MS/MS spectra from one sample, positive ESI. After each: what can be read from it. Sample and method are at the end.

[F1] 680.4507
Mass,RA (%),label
81.0701,5,C6H9+
83.0859,2,
86.0603,100,C4H8NO+
95.0859,8,C7H11+
133.0863,2,
149.1329,6,C11H17+
167.1437,2,
184.0737,20,C5H15NO4P+
241.1803,6,C14H25O3+
497.4221,23,C30H57O5+
539.4354,2,
What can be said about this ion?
Tentative composition C34H67NO10P+. Another ion of the same compound would help confirm this. Estimated probability 0.50. Observed at 5.2 min.

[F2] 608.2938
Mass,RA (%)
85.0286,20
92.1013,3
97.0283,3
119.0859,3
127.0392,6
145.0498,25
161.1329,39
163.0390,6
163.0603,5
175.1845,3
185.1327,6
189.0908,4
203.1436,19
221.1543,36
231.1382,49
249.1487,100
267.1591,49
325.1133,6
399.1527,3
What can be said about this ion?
Ranked ion formulas (unconfirmed): C27H46NO14+ 0.44. By mass alone: 163.0603 C6H11O5+, 161.1329 C12H17+, 145.0498 C6H9O4+, 127.0392 C6H7O3+, 85.0286 C4H5O2+. Observed at 2.8 min.

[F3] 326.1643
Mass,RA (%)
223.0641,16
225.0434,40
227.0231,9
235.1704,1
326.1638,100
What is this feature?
Reads as siloxane background ion. Estimated probability 0.95. Observed at 3.4 min.

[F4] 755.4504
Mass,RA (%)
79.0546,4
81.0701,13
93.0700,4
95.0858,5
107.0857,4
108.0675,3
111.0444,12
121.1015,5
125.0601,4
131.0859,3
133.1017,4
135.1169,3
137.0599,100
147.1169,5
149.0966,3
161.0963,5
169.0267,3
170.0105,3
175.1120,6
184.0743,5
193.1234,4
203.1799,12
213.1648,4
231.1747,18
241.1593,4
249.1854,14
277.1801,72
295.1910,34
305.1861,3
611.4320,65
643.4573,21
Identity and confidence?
Ranked ion formulas (unconfirmed): C45H64NaO8+ 0.17. By mass alone: 147.1169 C11H15+, 121.1015 C9H13+, 111.0444 C6H7O2+, 95.0858 C7H11+, 81.0701 C6H9+. Observed at 5.1 min.

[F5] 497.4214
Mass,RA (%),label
79.0548,5,C6H7+
81.0702,50,C6H9+
83.0859,78,C6H11+
85.1014,24,C6H13+
93.0700,20,C7H9+
95.0858,57,C7H11+
97.0651,10,C6H9O+
97.1014,22,C7H13+
101.0604,5,C5H9O2+
107.0858,18,C8H11+
109.1014,34,C8H13+
111.0806,17,C7H11O+
111.1286,4,
121.1015,10,C9H13+
123.1171,7,C9H15+
125.1328,8,C9H17+
149.1329,68,C11H17+
167.1432,47,C11H19O+
185.1540,10,C11H21O2+
239.2377,10,C16H31O+
241.1810,56,C14H25O3+
313.2737,7,C19H37O3+
497.4221,100,precursor
Which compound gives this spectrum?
Tentative composition C30H57O5+. Estimated probability 0.53. Observed at 5.4 min.

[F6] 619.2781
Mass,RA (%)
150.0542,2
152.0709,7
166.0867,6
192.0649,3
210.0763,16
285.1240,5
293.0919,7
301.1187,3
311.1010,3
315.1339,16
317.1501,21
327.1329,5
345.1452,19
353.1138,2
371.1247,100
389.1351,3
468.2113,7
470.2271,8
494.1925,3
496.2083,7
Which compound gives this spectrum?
By mass alone: 166.0867 C9H12NO2+, 152.0709 C8H10NO2+. Observed at 3.3 min.

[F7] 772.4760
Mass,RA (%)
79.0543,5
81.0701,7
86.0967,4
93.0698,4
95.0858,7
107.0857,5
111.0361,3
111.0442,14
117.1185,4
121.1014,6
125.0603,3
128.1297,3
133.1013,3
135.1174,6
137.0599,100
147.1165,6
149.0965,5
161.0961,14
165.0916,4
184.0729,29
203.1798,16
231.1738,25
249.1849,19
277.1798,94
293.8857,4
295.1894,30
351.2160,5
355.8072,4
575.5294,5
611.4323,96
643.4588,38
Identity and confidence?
By mass alone: 137.0599 C8H9O2+, 135.1174 C10H15+, 121.1014 C9H13+, 111.0442 C6H7O2+, 95.0858 C7H11+, 81.0701 C6H9+, 79.0543 C6H7+. Observed at 5.0 min.

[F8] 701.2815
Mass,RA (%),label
128.9684,2,
179.0560,10,
186.0526,2,C9H9NNaO2+
265.8927,3,
304.7673,2,
321.1204,17,C14H17N4O5+
349.1173,3,C18H18N2NaO4+
442.2114,3,C25H29N3NaO3+
468.1891,5,C26H27N3NaO4+
469.1999,4,C28H30NaO5+
472.1886,9,
486.2017,19,
513.1910,4,
647.6070,3,
669.2549,52,C34H38N4NaO9+ (CH4O lost)
701.2797,100,precursor
Identity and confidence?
C35H42N4NaO10+; most likely C35H42N4O10 as [M+Na]+. No structure assigned. Class: Tetrapyrroles and derivatives. A better scan would help confirm this. Estimated probability 0.89. Observed at 2.8 min.
Candidates for C35H42N4O10 [M+Na]+, with the chance of each: Hv-NCC-1, COC(=O)C1C(=O)c2c([nH]c(Cc3[nH]c(C=O)c(C)c3CCO)c2C)C1c1[nH]c(CC2NC(=O)C(C(O)CO)=C2C)c(C)c1CCC(=O)O: 33%; none of these: 67%

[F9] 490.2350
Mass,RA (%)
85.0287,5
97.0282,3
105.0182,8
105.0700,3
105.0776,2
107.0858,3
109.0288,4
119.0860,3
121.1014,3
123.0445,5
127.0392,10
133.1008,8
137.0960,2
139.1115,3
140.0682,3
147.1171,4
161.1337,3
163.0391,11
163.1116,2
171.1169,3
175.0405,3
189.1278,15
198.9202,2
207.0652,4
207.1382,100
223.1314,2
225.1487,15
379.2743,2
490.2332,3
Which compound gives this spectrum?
By mass alone: 127.0392 C6H7O3+, 105.0182 C3H5O4+. Observed at 2.6 min.

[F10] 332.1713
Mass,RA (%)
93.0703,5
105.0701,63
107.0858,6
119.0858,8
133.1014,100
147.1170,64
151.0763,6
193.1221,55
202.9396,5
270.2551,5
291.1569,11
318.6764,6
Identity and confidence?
Ranked ion formulas (unconfirmed): C15H26NO7+ 0.79. Under C15H26NO7+: main product ions: 193.1221 C12H17O2+, 151.0763 C9H11O2+, 147.1170 C11H15+, 133.1014 C10H13+, 119.0858 C9H11+, 107.0858 C8H11+, 105.0701 C8H9+, 93.0703 C7H9+. Observed at 3.0 min.

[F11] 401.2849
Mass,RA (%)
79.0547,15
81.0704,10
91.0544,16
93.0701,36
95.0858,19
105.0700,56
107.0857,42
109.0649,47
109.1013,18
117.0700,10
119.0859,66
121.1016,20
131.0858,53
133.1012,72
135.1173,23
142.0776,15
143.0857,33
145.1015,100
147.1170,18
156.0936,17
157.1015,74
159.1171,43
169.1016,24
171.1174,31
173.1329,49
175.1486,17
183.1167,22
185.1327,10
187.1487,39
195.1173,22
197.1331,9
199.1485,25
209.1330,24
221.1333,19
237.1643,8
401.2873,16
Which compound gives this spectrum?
Ranked ion formulas (unconfirmed): C29H37O+ 0.90. Under C29H37O+: fragments: 237.1643 C18H21+, 221.1333 C17H17+, 209.1330 C16H17+, 199.1485 C15H19+, 197.1331 C15H17+, 195.1173 C15H15+, 187.1487 C14H19+, 185.1327 C14H17+, 183.1167 C14H15+, 175.1486 C13H19+, 173.1329 C13H17+, 171.1174 C13H15+, 169.1016 C13H13+, 159.1171 C12H15+, 157.1015 C12H13+, 147.1170 C11H15+, 145.1015 C11H13+, 143.0857 C11H11+, 135.1173 C10H15+, 133.1012 C10H13+, 131.0858 C10H11+, 121.1016 C9H13+, 119.0859 C9H11+, 117.0700 C9H9+, 109.1013 C8H13+, 109.0649 C7H9O+, 107.0857 C8H11+, 105.0700 C8H9+, 95.0858 C7H11+, 93.0701 C7H9+, 91.0544 C7H7+, 81.0704 C6H9+, 79.0547 C6H7+. Observed at 5.2 min.

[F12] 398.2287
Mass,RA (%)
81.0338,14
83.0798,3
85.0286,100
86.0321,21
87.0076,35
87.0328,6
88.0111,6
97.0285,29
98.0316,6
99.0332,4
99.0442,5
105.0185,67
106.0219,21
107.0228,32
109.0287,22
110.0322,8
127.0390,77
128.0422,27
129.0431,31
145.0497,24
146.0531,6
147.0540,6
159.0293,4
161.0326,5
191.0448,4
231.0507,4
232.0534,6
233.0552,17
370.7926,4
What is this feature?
By mass alone: 145.0497 C6H9O4+, 127.0390 C6H7O3+, 109.0287 C6H5O2+, 105.0185 C3H5O4+, 97.0285 C5H5O2+, 87.0076 C3H3O3+, 85.0286 C4H5O2+, 81.0338 C5H5O+. Observed at 3.6 min.

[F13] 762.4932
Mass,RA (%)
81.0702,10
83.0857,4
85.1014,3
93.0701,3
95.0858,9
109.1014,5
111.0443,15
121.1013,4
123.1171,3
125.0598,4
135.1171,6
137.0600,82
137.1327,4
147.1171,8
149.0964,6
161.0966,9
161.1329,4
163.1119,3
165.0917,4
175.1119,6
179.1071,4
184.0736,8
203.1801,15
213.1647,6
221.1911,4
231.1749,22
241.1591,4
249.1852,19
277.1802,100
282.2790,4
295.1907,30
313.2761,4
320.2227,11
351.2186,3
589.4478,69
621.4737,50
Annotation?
Precursor loses C2H8NO4P to 621.4737. By mass alone: 149.0964 C10H13O+, 147.1171 C11H15+, 137.0600 C8H9O2+, 135.1171 C10H15+, 111.0443 C6H7O2+, 109.1014 C8H13+, 95.0858 C7H11+, 81.0702 C6H9+. Observed at 5.3 min.

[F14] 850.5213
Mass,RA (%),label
86.0968,28,C5H12N+
137.0607,2,
146.9822,3,
184.0732,3,
331.1895,3,
349.1983,3,
573.4942,2,
667.4560,100,
791.4456,28,C41H69NaO11P+ (C3H9N lost)
850.5166,5,precursor
Which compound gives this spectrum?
C44H78NNaO11P+; most likely C44H78NO11P as [M+Na]+. No structure assigned. Class: Glycerophospholipids. Estimated probability 0.98. Observed at 5.3 min.
Candidates for C44H78NO11P [M+Na]+, with the chance of each: CCCCCC=CCC1C(=CC2OC2CCCC(=O)OC(COC(=O)CCCCCCCCCCCCCCC)COP(=O)([O-])OCC[N+](C)(C)C)C(=O)CC1O: 25%; CCCCCC=CCC=CCCCCCCCC(=O)OCC(COP(=O)([O-])OCC[N+](C)(C)C)OC(=O)CC=CCC1C(O)CC(O)C1C=CC(O)CCCCC: 7%; CCCCCC=CCC=CCCCCCCCC(=O)OC(COC(=O)CC=CCC1C(O)CC(O)C1C=CC(O)CCCCC)COP(=O)([O-])OCC[N+](C)(C)C: 6%; none of these: 62%

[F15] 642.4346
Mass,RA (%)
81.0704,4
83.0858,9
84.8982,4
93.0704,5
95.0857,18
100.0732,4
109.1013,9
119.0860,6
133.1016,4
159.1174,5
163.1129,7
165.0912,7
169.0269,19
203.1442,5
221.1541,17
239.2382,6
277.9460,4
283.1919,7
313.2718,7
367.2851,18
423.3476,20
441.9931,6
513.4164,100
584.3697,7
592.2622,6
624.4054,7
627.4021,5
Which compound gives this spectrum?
By mass alone: 159.1174 C12H15+, 119.0860 C9H11+, 109.1013 C8H13+, 95.0857 C7H11+, 93.0704 C7H9+, 83.0858 C6H11+. Observed at 5.4 min.

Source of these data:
Organism: Cucumis melo
Mass spectrometer: Q Exactive
Sample: treatment: Pseudomonas 1606 and 3610 together; material: leaf 2
Dataset: bacterized plants
Keywords: Bacterized plants
